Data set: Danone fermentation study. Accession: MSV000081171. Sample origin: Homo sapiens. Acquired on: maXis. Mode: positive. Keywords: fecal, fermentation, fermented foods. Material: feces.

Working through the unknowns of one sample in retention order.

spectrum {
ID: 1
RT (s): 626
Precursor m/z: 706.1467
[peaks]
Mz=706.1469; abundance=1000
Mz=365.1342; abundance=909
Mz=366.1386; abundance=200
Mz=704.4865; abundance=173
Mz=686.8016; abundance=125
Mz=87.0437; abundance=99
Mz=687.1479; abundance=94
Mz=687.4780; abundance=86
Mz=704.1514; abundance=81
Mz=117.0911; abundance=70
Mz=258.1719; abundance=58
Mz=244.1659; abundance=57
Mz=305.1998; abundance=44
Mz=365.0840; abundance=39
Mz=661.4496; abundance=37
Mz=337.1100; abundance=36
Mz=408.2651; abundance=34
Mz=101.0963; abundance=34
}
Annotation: Low-mass fragments fit 117.0911 C6H13O2+, 87.0437 C4H7O2+.

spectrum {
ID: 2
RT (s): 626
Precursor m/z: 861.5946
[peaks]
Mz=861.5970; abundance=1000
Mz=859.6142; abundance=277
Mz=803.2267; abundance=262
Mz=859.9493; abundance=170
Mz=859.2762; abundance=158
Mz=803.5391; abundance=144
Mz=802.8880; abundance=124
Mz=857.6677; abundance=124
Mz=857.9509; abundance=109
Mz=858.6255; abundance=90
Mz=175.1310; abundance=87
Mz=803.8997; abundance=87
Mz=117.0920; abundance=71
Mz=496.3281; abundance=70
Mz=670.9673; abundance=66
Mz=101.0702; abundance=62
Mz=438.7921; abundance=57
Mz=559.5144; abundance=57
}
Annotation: Low-mass fragments fit 101.0702 C4H9N2O+.

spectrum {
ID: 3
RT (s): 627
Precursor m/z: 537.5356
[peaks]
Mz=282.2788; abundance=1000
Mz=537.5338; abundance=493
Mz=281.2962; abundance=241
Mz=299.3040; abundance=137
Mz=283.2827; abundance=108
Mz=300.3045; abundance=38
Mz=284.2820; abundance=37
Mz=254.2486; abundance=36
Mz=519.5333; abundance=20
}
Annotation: [M+H]+ of C34H68N2O2; a weak lead is N-[2-(hexadecanoylamino)ethyl]hexadecanamide, CCCCCCCCCCCCCCCC(=O)NCCNC(=O)CCCCCCCCCCCCCCC or something close to it. Likely class: Fatty Acyls. Confidence 0.67.
Structure candidates for C34H68N2O2 [M+H]+, most likely first: N-[2-(hexadecanoylamino)ethyl]hexadecanamide, CCCCCCCCCCCCCCCC(=O)NCCNC(=O)CCCCCCCCCCCCCCC, p=67% | none of these, p=33%
Peaks: m/z 537.5338 C34H69N2O2+ (precursor) | m/z 299.3040 C18H39N2O+ | m/z 282.2788 C18H36NO+ | m/z 281.2962 C18H37N2+

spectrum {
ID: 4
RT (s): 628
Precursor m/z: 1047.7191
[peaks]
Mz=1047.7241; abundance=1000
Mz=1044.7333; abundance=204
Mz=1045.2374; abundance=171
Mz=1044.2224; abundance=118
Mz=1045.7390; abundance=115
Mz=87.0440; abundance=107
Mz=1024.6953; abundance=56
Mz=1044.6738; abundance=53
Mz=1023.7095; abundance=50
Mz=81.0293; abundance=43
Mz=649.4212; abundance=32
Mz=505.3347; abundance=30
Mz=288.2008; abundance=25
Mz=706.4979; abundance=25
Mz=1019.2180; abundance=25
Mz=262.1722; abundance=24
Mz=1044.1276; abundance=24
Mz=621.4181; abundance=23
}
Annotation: Low-mass fragments fit 87.0440 C4H7O2+.

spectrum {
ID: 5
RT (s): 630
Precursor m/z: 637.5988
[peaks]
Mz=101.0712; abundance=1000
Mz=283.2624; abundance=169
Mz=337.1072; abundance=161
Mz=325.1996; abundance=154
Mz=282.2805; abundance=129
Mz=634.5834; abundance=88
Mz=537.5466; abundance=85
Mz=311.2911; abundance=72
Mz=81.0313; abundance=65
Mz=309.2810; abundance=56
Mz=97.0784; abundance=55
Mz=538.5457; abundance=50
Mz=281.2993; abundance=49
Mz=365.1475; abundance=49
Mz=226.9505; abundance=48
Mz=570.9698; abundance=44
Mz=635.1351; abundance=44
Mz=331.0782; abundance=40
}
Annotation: Likely inorganic or metal-containing ion. This scan alone may not settle the call. Confidence 0.78.

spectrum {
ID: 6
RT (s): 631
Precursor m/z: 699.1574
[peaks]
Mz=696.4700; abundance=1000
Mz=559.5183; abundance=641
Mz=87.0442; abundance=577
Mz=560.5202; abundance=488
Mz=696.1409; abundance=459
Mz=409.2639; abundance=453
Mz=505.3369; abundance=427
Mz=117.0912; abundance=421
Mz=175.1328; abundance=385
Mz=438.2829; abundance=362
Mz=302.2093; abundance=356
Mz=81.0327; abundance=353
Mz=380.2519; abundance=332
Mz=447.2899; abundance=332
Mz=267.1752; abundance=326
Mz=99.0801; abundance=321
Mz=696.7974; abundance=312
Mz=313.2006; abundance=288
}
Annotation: Low-mass fragments fit 117.0912 C6H13O2+, 87.0442 C4H7O2+.

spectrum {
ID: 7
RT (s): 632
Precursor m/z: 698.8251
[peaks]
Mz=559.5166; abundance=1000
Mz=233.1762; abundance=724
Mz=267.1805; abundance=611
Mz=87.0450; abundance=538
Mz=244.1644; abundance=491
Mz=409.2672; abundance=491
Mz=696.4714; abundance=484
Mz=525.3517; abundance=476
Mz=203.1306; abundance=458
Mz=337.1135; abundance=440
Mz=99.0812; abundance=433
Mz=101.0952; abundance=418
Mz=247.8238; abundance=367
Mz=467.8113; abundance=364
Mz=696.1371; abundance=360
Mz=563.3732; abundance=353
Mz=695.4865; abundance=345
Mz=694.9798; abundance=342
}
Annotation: Low-mass fragments fit 99.0812 C6H11O+.

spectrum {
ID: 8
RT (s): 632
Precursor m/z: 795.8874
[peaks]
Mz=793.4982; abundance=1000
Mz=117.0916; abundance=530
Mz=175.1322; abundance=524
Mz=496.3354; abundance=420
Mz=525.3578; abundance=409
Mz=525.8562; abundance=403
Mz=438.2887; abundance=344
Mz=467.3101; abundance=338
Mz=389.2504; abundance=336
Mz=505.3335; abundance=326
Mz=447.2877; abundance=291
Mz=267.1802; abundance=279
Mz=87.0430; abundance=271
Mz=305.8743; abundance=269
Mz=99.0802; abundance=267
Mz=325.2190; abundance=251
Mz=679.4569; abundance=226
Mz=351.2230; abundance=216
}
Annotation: Low-mass fragments fit 117.0916 C6H13O2+.

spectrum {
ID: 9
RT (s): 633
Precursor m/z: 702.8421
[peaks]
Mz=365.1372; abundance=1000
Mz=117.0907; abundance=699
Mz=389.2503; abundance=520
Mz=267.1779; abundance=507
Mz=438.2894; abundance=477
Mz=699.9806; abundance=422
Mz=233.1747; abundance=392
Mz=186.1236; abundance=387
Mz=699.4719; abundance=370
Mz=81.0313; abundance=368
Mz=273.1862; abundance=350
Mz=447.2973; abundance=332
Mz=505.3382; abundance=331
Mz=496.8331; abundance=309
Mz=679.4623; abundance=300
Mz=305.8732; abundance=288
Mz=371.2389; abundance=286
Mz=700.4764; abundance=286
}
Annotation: Unassigned.

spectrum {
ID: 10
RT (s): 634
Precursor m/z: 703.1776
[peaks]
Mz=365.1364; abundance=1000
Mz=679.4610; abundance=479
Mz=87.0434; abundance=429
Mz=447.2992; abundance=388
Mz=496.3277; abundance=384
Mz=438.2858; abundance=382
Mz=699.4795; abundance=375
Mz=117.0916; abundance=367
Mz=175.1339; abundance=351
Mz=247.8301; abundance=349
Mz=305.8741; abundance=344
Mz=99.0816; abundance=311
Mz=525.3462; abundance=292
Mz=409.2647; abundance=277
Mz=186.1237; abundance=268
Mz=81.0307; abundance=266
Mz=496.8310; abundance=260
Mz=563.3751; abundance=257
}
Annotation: Low-mass fragments fit 117.0916 C6H13O2+, 87.0434 C4H7O2+.

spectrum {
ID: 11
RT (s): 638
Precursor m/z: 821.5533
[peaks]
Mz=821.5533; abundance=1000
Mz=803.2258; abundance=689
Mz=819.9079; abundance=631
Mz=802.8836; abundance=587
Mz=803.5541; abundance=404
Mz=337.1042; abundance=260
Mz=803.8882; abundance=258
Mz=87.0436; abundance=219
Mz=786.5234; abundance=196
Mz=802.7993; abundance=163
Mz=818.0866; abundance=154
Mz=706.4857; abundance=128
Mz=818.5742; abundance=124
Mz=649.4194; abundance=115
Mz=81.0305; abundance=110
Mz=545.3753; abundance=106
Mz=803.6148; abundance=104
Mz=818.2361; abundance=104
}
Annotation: Low-mass fragments fit 87.0436 C4H7O2+.

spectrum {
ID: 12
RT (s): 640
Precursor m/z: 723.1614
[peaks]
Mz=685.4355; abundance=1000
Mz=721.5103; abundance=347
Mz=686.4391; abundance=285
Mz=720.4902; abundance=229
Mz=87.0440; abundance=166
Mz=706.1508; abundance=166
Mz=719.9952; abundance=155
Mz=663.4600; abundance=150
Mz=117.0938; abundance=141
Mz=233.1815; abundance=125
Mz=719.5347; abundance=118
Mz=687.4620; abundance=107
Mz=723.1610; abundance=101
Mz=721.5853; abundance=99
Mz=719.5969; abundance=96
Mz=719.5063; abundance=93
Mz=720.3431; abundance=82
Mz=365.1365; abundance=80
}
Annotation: Low-mass fragments fit 87.0440 C4H7O2+.

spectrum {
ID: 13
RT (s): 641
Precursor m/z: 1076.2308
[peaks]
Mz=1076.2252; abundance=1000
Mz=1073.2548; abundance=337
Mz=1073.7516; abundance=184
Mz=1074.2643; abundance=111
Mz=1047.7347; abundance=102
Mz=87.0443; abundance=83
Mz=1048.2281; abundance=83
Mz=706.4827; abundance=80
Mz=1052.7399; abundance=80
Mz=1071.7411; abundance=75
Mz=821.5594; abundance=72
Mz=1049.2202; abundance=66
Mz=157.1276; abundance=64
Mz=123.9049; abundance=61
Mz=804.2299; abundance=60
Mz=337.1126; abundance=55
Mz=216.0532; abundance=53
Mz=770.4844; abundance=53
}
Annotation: Neutral losses: HCN to 1049.2202. Low-mass fragments fit 87.0443 C4H7O2+.

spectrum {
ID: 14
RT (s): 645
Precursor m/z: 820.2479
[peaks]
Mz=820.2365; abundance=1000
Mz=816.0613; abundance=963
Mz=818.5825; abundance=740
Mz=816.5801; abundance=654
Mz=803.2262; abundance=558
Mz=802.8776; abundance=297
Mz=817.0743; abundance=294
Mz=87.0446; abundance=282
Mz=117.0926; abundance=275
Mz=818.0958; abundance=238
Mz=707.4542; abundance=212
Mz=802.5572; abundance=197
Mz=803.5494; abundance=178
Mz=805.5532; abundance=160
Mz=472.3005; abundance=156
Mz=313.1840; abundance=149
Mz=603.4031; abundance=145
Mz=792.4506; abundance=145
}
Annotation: Ion formula probably C34H46NO22+. This scan alone may not settle the call. Some main peaks are unassigned, so the spectrum may be mixed.

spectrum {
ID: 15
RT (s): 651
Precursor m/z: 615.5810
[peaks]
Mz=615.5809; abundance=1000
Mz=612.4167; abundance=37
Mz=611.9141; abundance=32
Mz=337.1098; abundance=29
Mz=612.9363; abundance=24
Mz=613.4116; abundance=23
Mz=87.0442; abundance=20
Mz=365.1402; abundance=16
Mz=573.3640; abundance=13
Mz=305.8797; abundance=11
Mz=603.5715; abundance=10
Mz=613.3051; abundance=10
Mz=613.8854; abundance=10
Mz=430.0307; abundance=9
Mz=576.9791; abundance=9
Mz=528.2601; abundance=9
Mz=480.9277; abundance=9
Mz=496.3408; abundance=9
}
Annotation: Ion formula probably C38H76N2NaO2+. This ion alone may not settle the call.

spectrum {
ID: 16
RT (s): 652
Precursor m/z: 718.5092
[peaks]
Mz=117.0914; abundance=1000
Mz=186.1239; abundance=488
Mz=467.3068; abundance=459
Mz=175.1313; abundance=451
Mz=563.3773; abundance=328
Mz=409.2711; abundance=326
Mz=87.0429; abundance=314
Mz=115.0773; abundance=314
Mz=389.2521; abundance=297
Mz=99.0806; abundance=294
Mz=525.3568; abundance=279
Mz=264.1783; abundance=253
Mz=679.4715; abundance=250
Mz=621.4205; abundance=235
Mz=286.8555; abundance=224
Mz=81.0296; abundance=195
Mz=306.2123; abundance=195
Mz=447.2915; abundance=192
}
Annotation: Low-mass fragments fit 117.0914 C6H13O2+, 99.0806 C6H11O+.

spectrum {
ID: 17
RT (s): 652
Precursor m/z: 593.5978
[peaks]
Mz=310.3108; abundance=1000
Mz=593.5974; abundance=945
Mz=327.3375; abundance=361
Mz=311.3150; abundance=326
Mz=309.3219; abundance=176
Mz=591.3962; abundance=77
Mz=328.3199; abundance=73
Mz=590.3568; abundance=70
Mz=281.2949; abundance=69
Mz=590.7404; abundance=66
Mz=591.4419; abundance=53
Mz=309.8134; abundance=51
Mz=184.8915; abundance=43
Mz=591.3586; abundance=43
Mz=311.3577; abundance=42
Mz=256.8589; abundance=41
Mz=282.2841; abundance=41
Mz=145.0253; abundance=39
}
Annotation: [M+H]+ of C38H76N2O2; a weak lead is CCCCCCCCCCCCCCCCCC(=O)NCCNC(=O)CCCCCCCCCCCCCCCCC or something close to it. This scan alone may not settle the call. Confidence 0.62.
Structure candidates for C38H76N2O2 [M+H]+, most likely first: CCCCCCCCCCCCCCCCCC(=O)NCCNC(=O)CCCCCCCCCCCCCCCCC, p=62% | CC(C)CCCCCCCCCCCCCCC(=O)NCCNC(=O)CCCCCCCCCCCCCCC(C)C, p=7% | none of these, p=31%
Peaks: m/z 593.5974 C38H77N2O2+ (precursor) | m/z 328.3199 C20H42NO2+ | m/z 327.3375 C20H43N2O+ | m/z 310.3108 C20H40NO+ | m/z 281.2949 C18H37N2+

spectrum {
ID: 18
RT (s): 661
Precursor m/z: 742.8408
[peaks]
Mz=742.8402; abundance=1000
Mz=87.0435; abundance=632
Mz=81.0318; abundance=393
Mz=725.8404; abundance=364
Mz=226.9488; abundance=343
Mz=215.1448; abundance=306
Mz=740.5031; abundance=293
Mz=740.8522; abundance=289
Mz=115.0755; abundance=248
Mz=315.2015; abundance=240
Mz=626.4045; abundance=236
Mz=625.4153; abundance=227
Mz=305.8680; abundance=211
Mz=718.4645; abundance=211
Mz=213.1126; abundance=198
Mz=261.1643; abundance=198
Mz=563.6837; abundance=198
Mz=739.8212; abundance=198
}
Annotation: Low-mass fragments fit 115.0755 C6H11O2+, 87.0435 C4H7O2+.

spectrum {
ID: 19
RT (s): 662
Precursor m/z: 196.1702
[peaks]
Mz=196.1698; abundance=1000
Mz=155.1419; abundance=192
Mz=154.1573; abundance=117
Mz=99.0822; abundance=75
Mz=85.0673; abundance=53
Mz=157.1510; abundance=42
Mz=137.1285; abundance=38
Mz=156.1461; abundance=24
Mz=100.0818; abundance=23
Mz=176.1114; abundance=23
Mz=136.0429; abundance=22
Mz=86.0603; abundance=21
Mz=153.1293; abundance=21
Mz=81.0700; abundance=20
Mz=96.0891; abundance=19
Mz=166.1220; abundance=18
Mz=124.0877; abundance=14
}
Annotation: The ion is C12H22NO+. This scan alone may not settle the call.

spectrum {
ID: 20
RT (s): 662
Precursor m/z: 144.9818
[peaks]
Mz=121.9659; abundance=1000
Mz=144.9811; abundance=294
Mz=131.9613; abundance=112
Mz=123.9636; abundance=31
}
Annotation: Likely inorganic or metal-containing ion. Confidence 0.80.

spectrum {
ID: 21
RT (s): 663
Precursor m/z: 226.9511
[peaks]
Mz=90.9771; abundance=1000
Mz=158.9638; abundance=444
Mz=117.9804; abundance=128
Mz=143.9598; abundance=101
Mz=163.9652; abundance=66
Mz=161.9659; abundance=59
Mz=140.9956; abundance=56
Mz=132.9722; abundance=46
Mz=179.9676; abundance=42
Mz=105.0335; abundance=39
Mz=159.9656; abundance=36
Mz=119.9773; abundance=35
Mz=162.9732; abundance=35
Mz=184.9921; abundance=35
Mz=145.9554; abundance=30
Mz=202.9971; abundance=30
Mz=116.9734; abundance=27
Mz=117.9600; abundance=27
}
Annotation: Likely inorganic or metal-containing ion. Confidence 0.80.

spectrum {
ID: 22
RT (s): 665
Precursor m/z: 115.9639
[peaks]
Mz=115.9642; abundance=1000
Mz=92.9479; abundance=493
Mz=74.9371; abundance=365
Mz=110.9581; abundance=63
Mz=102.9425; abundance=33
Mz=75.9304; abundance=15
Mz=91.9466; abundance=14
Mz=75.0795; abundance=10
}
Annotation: Likely inorganic or metal-containing ion. Confidence 0.80.

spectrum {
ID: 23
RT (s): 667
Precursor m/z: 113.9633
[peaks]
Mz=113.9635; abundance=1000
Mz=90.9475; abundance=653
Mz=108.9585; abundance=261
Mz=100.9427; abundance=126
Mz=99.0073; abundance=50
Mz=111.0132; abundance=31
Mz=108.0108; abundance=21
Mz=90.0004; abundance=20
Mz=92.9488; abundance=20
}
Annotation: Likely inorganic or metal-containing ion. Confidence 0.80.

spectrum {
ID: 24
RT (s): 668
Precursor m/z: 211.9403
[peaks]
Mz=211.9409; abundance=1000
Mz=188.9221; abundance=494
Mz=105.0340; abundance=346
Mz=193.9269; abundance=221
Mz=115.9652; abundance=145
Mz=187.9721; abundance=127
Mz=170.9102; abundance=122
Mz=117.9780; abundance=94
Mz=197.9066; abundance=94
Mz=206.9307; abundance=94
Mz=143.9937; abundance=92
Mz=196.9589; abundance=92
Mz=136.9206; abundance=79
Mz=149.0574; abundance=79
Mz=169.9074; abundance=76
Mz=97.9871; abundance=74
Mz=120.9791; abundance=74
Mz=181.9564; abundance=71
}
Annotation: Likely inorganic or metal-containing ion. Confidence 0.65.

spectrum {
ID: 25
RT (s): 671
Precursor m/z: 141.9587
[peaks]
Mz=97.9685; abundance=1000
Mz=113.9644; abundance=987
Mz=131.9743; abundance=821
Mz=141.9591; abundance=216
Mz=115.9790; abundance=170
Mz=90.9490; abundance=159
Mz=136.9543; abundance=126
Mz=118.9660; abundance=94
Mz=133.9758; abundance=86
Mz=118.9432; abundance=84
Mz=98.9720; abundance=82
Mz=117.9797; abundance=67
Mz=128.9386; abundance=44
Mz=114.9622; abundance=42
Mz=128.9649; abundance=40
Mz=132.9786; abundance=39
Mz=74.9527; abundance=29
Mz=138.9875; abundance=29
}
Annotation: Likely inorganic or metal-containing ion. Confidence 0.80.
